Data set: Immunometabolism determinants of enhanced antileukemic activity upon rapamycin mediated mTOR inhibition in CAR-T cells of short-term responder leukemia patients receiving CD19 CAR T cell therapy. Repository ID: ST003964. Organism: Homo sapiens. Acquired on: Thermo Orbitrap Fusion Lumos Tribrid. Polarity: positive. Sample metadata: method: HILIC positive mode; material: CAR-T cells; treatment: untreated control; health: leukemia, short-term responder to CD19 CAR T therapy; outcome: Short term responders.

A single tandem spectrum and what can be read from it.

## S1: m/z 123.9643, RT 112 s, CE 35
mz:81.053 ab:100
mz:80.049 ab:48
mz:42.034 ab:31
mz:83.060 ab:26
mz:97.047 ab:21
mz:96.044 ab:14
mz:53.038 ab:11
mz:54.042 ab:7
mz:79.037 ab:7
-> No formula scored well. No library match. The spectrum may be mixed.
